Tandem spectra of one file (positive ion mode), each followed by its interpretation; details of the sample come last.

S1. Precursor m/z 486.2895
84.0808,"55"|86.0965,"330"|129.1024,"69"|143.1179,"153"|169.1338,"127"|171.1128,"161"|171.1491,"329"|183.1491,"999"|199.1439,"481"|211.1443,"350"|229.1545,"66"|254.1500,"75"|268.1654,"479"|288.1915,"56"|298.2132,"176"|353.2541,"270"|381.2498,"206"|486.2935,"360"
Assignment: Formula candidates: C20H41N5NaO7+, score 0.16. Fragments with one fitting formula: 171.1491 C9H19N2O+, 171.1128 C8H15N2O2+, 169.1338 C9H17N2O+, 143.1179 C7H15N2O+, 129.1024 C6H13N2O+, 86.0965 C5H12N+, 84.0808 C5H10N+. Observed at 202 s.

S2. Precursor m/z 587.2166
86.0964,"118" C5H12N+|155.0813,"67" C7H11N2O2+|181.0946,"163" C7H14N2NaO2+|182.0786,"115" C7H13NNaO3+|183.1493,"44" C10H19N2O+|201.1239,"51" C9H17N2O3+|210.0742,"42" C8H13NNaO4+|227.1001,"490" C8H16N2NaO4+|251.1009,"111" C10H16N2NaO4+|311.1214,"41" C12H20N2NaO6+|337.1003,"51"|341.0956,"61"|365.0963,"45" C14H18N2NaO8+|383.1062,"999"|383.1906,"56"|587.2165,"373" precursor
Assignment: Likely Aerobactin, CC(=O)N(O)CCCCC(NC(=O)CC(O)(CC(=O)NC(CCCCN(O)C(C)=O)C(=O)O)C(=O)O)C(=O)O (C22H36N4O13, [M+Na]+). Likely class: Carboxylic acids and derivatives. Observed at 198 s.
Structure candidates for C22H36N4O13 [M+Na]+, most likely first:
- Aerobactin, CC(=O)N(O)CCCCC(NC(=O)CC(O)(CC(=O)NC(CCCCN(O)C(C)=O)C(=O)O)C(=O)O)C(=O)O: 73%
- CC(=O)N(O)CCCCC(NC(=O)CC(O)(CC(=O)O)C(=O)NC(CCCCN(O)C(C)=O)C(=O)O)C(=O)O (in silico): 3%
- other: 24%

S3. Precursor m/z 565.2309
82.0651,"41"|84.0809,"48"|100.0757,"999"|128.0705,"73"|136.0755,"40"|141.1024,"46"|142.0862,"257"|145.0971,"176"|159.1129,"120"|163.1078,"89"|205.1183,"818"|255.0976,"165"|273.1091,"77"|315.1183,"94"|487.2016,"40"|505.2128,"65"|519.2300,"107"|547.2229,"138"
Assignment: Formula candidates: C32H34N2NaO6+, score 0.20; C34H33N2O6+, score 0.09. Fragments with one fitting formula: 163.1078 C6H15N2O3+, 159.1129 C7H15N2O2+, 145.0971 C6H13N2O2+, 142.0862 C7H12NO2+, 128.0705 C6H10NO2+, 100.0757 C5H10NO+. Observed at 209 s.

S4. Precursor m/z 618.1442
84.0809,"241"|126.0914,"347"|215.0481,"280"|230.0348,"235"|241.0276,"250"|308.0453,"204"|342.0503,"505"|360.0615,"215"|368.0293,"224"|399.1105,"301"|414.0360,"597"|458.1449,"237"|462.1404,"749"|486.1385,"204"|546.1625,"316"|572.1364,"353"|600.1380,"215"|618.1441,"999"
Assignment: Fragments with one fitting formula: 126.0914 C7H12NO+, 84.0809 C5H10N+. Observed at 204 s.

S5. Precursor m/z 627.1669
137.0233,"238" C7H5O3+|157.0608,"107" C6H9N2O3+|178.0499,"75" C9H8NO3+|179.0339,"195" C9H7O4+|196.0604,"246" C9H10NO4+|224.0554,"999" C10H10NO5+|236.0555,"41" C11H10NO5+|238.0704,"51" C11H12NO5+|263.0546,"63" C13H11O6+|266.0659,"638" C12H12NO6+|290.0665,"66" C14H12NO6+|293.0765,"84" C13H13N2O6+|299.0761,"161" C13H15O8+|302.0665,"49" C15H12NO6+|314.0653,"42" C16H12NO6+|332.0764,"86" C16H14NO7+|368.0969,"62" C16H18NO9+|386.1082,"208" C16H20NO10+
Assignment: Tentatively O=C(NC(COC(=O)C(CO)NC(=O)c1cc(C2OC(CO)C(O)C(O)C2O)cc(O)c1O)C(=O)O)c1cccc(O)c1O or a related isomer (C26H30N2O16, [M+H]+). Observed at 201 s.
Structure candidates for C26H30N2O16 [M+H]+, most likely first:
- O=C(NC(COC(=O)C(CO)NC(=O)c1cccc(O)c1O)C(=O)O)c1cc(C2OC(CO)C(O)C(O)C2O)cc(O)c1O: 20%
- O=C(NC(COC(=O)C(CO)NC(=O)c1cc(C2OC(CO)C(O)C(O)C2O)cc(O)c1O)C(=O)O)c1cccc(O)c1O: 12%
- other: 68%

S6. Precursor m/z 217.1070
83.0493,"116" C5H7O+ loss of C5H10O4|89.0599,"113" C4H9O2+ loss of C6H8O3|101.0598,"129" C5H9O2+ loss of C5H8O3|111.0441,"641" C6H7O2+ loss of C4H10O3|129.0546,"172" C6H9O3+ loss of C4H8O2|155.0703,"999" C8H11O3+ loss of C2H6O2|173.0809,"968" C8H13O4+ loss of C2H4O|199.0965,"109" C10H15O4+ loss of H2O|217.1070,"886" precursor
Assignment: Tentatively Lactone G (AA-DEG), O=C1CCCCC(=O)OCCOCCO1 (C10H16O5, [M+H]+). Observed at 229 s.
Structure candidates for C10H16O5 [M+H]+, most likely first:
- Lactone G (AA-DEG), O=C1CCCCC(=O)OCCOCCO1: 62%
- other: 38%

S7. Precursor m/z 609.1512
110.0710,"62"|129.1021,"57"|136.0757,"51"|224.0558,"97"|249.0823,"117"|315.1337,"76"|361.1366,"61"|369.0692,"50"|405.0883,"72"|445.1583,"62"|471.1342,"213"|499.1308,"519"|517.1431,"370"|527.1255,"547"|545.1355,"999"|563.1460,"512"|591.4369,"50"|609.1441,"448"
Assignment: Losses from the precursor: CH2O2 to 563.1460, CH2O2 + H2O to 545.1355. Fragments with one fitting formula: 136.0757 C8H10NO+, 129.1021 C6H13N2O+, 110.0710 C5H8N3+. Observed at 199 s.

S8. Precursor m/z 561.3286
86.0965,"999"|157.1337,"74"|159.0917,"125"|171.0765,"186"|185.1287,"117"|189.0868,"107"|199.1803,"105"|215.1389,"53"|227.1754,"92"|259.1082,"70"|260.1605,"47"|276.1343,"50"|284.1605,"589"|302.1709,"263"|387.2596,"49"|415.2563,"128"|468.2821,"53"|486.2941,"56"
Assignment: Formula candidates: C29H45N4O7+, score 0.25. Fragments with one fitting formula: 171.0765 C7H11N2O3+, 159.0917 C10H11N2+, 157.1337 C8H17N2O+, 86.0965 C5H12N+. Observed at 215 s.

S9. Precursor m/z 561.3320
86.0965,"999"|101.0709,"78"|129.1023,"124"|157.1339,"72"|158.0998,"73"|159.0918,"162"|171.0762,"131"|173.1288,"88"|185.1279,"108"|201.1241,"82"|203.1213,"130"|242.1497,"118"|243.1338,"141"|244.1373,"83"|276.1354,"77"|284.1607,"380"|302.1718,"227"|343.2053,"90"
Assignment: Fragments with one fitting formula: 173.1288 C8H17N2O2+, 171.0762 C7H11N2O3+, 159.0918 C10H11N2+, 157.1339 C8H17N2O+, 129.1023 C6H13N2O+, 101.0709 C4H9N2O+, 86.0965 C5H12N+. Observed at 216 s.

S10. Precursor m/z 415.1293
99.0553,"70" C4H7N2O+|142.0863,"68" C7H12NO2+|159.0587,"197" C6H11N2OS+|175.0534,"61"|183.0418,"45" C5H12O5P+ (piece *C(O)C(C)(C)COP(=O)(O)O)|184.0967,"105" C9H14NO3+|215.0851,"47" C9H15N2O2S+|243.1163,"42" C11H19N2O2S+ loss of C3H9O6P|261.1267,"142" C11H21N2O3S+ loss of C3H7O5P|317.1530,"999" C14H25N2O4S+ (piece *CC(C)(C)C(O)C(=O)NCCC(=O)NCCSC(=O)CC)
Assignment: Likely CCC(=O)SCCNC(=O)CCNC(=O)C(O)C(C)(C)COP(=O)(O)O (C14H27N2O8PS, [M+H]+). Observed at 196 s.
Structure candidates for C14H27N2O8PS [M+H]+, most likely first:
- CCC(=O)SCCNC(=O)CCNC(=O)C(O)C(C)(C)COP(=O)(O)O: 75%
- other: 25%

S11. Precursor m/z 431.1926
86.0964,"72" C5H12N+|130.0651,"220" C9H8N+|132.0806,"74" C9H10N+|148.0605,"51" C5H10NO4+|159.0917,"407" C10H11N2+|170.0600,"999" C11H8NO+|239.1184,"97" C15H15N2O+ loss of C6H12N2O5|245.1133,"896" C10H17N2O5+ loss of C11H10N2O|256.1442,"79" C15H18N3O+ loss of C6H9NO5|267.1121,"75" C16H15N2O2+ loss of C5H12N2O4|283.0919,"61" C12H15N2O6+ loss of C9H12N2|284.1396,"87" C16H18N3O2+ loss of C5H9NO4|414.1654,"254" C21H24N3O6+ loss of NH3|431.1917,"224" precursor
Assignment: Tentatively NC(Cc1c[nH]c2ccccc12)C(=O)N1CCCC1C(=O)NC(CCC(=O)O)C(=O)O or a related isomer (C21H26N4O6, [M+H]+). Observed at 210 s.
Structure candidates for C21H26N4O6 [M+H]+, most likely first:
- NC(Cc1c[nH]c2ccccc12)C(=O)N1CCCC1C(=O)NC(CCC(=O)O)C(=O)O: 57%
- other: 43%

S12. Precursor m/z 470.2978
86.0965,"500" C5H12N+|118.0860,"42" C5H12NO2+|127.0866,"115" C6H11N2O+|141.1022,"641" C7H13N2O+|155.0814,"176" C7H11N2O2+|157.1337,"176" C8H17N2O+|169.0972,"999" C8H13N2O2+|183.1492,"349" C10H19N2O+|185.1280,"71" C9H17N2O2+|189.1234,"182" C8H17N2O3+|211.1442,"288" C11H19N2O2+|268.1651,"167" C13H22N3O3+|282.1815,"235" C14H24N3O3+ loss of C8H16N2O3|286.1761,"993" C13H24N3O4+ loss of C9H16N2O2|353.2167,"116"|353.2564,"59"|381.2497,"46" C19H33N4O4+ loss of C3H7NO2|470.2973,"252" precursor
Assignment: Likely formula C22H39N5O6 ([M+H]+, ion C22H40N5O6+). Observed at 218 s.

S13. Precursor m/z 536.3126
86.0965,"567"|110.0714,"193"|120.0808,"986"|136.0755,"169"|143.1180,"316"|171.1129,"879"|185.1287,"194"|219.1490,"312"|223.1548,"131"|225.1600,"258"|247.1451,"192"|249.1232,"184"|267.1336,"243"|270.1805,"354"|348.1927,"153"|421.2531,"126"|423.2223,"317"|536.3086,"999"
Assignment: Formula candidates: C31H42N3O5+, score 0.41. Fragments with one fitting formula: 171.1129 C8H15N2O2+, 143.1180 C7H15N2O+, 136.0755 C8H10NO+, 120.0808 C8H10N+, 110.0714 C5H8N3+, 86.0965 C5H12N+. Observed at 227 s.

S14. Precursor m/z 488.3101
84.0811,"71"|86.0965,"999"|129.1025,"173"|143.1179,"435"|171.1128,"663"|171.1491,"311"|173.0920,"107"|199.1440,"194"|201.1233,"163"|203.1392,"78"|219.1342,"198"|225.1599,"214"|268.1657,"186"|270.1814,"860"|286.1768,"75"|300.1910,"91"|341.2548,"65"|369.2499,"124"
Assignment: Fragments with one fitting formula: 173.0920 C7H13N2O3+, 171.1128 C8H15N2O2+, 143.1179 C7H15N2O+, 129.1025 C6H13N2O+, 86.0965 C5H12N+, 84.0811 C5H10N+. Observed at 211 s.

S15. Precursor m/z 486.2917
86.0965,"48" C5H12N+|127.0866,"721" C6H11N2O+|132.1018,"51" C6H14NO2+|155.0815,"999" C7H11N2O2+|169.1336,"121" C9H17N2O+|187.1441,"59" C9H19N2O2+|201.1231,"60" C9H17N2O3+|226.1551,"165" C11H20N3O2+|233.1496,"245" C10H21N2O4+|236.1394,"61" C12H18N3O2+|254.1499,"265" C12H20N3O3+|327.2028,"76" C15H27N4O4+ loss of C7H13NO3|337.1870,"96" C16H25N4O4+ loss of C6H15NO3|355.1978,"183" C16H27N4O5+ loss of C6H13NO2|468.2816,"63" C22H38N5O6+ loss of H2O|486.2923,"109" precursor
Assignment: Likely formula C22H39N5O7 ([M+H]+, ion C22H40N5O7+). Observed at 220 s.

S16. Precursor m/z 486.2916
86.0965,"597" C5H12N+|127.0865,"281" C6H11N2O+|132.1020,"201" C6H14NO2+|145.0608,"98" C5H9N2O3+|155.0815,"966" C7H11N2O2+|171.1127,"95" C8H15N2O2+|183.1491,"376" C10H19N2O+|201.1230,"218" C9H17N2O3+|211.1446,"222" C11H19N2O2+|219.1337,"201" C9H19N2O4+|242.1134,"323" C10H16N3O4+|254.1494,"149" C12H20N3O3+|258.1451,"120" C11H20N3O4+|268.1657,"97" C13H22N3O3+|337.1874,"149" C16H25N4O4+ loss of C6H15NO3|355.1983,"375" C16H27N4O5+ loss of C6H13NO2|373.2083,"805" C16H29N4O6+ loss of C6H11NO|486.2924,"999" precursor
Assignment: Likely formula C22H39N5O7 ([M+H]+, ion C22H40N5O7+). Observed at 226 s.

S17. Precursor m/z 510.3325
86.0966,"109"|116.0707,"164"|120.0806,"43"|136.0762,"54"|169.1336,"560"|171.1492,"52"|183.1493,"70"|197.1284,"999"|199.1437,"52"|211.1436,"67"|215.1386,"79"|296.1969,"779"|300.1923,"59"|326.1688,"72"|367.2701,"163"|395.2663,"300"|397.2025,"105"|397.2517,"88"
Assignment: Fragments with one fitting formula: 171.1492 C9H19N2O+, 169.1336 C9H17N2O+, 136.0762 C8H10NO+, 116.0707 C5H10NO2+, 86.0966 C5H12N+. Observed at 228 s.

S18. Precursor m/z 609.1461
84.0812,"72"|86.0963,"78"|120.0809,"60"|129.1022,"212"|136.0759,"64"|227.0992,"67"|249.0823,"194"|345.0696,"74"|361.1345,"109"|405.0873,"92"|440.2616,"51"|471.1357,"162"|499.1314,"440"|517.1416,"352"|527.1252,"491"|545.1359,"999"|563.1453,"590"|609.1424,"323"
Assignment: Fragments with one fitting formula: 136.0759 C8H10NO+, 129.1022 C6H13N2O+, 120.0809 C8H10N+, 86.0963 C5H12N+, 84.0812 C5H10N+. Observed at 200 s.

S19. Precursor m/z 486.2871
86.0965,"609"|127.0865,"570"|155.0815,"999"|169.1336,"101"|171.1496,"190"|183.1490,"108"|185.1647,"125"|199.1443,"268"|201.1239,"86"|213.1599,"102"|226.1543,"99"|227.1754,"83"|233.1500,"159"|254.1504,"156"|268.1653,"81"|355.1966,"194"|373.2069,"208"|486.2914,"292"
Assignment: Fragments with one fitting formula: 171.1496 C9H19N2O+, 169.1336 C9H17N2O+, 155.0815 C7H11N2O2+, 127.0865 C6H11N2O+, 86.0965 C5H12N+. Observed at 223 s.

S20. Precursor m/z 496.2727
86.0965,"33" C5H12N+|169.1336,"60" C9H17N2O+|183.1492,"216" C10H19N2O+|187.1072,"19" C8H15N2O3+|197.1281,"37" C10H17N2O2+|203.1395,"38" C9H19N2O3+|211.1442,"122" C11H19N2O2+|278.1830,"34"|300.1920,"193" C14H26N3O4+ loss of C7H13N2NaO3|324.1893,"71"|349.2211,"106"|368.2156,"18"|393.2471,"46" C18H34N4NaO4+ loss of C3H5NO3|395.2265,"119" C17H32N4NaO5+ loss of C4H7NO2|417.2104,"20"|439.2506,"36"|452.2479,"271" C19H35N5NaO6+ loss of C2H4O|496.2741,"999" precursor
Assignment: Likely formula C21H39N5O7 ([M+Na]+, ion C21H39N5NaO7+). Another ion of the same compound would help confirm this. Observed at 208 s.

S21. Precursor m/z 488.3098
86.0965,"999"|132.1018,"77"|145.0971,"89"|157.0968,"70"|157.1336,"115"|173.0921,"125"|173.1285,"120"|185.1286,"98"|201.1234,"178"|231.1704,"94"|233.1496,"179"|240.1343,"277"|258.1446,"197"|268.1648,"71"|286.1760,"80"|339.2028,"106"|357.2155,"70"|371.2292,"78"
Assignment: Formula candidates: C27H42N3O5+, score 0.12. Fragments with one fitting formula: 173.1285 C8H17N2O2+, 173.0921 C7H13N2O3+, 157.1336 C8H17N2O+, 145.0971 C6H13N2O2+, 132.1018 C6H14NO2+, 86.0965 C5H12N+. Observed at 236 s.

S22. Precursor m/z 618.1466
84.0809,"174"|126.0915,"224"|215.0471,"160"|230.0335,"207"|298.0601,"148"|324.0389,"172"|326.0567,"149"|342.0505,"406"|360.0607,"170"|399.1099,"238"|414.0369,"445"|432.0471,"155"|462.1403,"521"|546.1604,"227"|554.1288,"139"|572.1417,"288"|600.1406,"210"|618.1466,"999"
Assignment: Formula candidates: C20H34N3O15P2+, score 0.35. Losses from the precursor: CH2O2 to 572.1417. Fragments with one fitting formula: 126.0915 C7H12NO+, 84.0809 C5H10N+. Observed at 198 s.

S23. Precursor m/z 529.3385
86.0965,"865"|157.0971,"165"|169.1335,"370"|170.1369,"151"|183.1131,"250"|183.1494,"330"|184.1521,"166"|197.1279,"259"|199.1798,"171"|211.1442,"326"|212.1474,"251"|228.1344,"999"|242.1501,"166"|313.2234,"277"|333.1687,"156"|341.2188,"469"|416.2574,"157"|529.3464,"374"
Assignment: Formula candidates: C29H45N4O5+, score 0.09. Fragments with one fitting formula: 169.1335 C9H17N2O+, 157.0971 C7H13N2O2+, 86.0965 C5H12N+. Observed at 230 s.

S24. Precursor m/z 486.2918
86.0965,"686" C5H12N+|116.0705,"352" C5H10NO2+|155.1178,"239" C8H15N2O+|159.0766,"111" C6H11N2O3+|171.1129,"330" C8H15N2O2+|173.1284,"170" C8H17N2O2+|212.1391,"178" C10H18N3O2+|215.1385,"176" C10H19N2O3+|226.1552,"99" C11H20N3O2+|227.1388,"79" C11H19N2O3+|228.1341,"91" C10H18N3O3+|240.1355,"114" C13H20O4+•|254.1498,"999" C12H20N3O3+|272.1602,"405" C12H22N3O4+|325.2233,"587"|343.2340,"228" C16H31N4O4+ loss of C6H9NO3|353.2186,"475" C17H29N4O4+ loss of C5H11NO3|371.2287,"201" C17H31N4O5+ loss of C5H9NO2
Assignment: Likely formula C22H39N5O7 ([M+H]+, ion C22H40N5O7+). Likely class: Polypeptides. A better scan would help confirm this. Observed at 196 s.

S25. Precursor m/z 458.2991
86.0966,"999" C5H12N+|129.1021,"50" C6H13N2O+|143.0814,"81" C6H11N2O2+|143.1179,"54" C7H15N2O+|157.1337,"59" C8H17N2O+|171.1132,"70" C8H15N2O2+|185.1652,"95" C10H21N2O+|197.1285,"83" C10H17N2O2+|213.0874,"50" C9H13N2O4+|213.1595,"51" C11H21N2O2+|214.1189,"68" C9H16N3O3+|217.1550,"148" C10H21N2O3+|228.1348,"50" C10H18N3O3+|242.1499,"402" C11H20N3O3+|256.1659,"49" C12H22N3O3+|270.1819,"51" C13H24N3O3+ loss of C8H16N2O3|313.2230,"158" C15H29N4O3+ loss of C6H11NO3|341.2191,"130" C16H29N4O4+ loss of C5H11NO2
Assignment: Likely formula C21H39N5O6 ([M+H]+, ion C21H40N5O6+). A better scan would help confirm this. Observed at 236 s.

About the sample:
Organism: Escherichia coli
Mass spectrometer: Q Exactive
Preparation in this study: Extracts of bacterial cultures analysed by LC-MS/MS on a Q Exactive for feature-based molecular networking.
Sample: strain: Nissle
Study: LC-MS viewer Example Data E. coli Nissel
Tags: LC-MS viewer, Feature-based Molecular Networking, Metabolomics, Test Data, KO Mutant, E. coli Nissel
MassIVE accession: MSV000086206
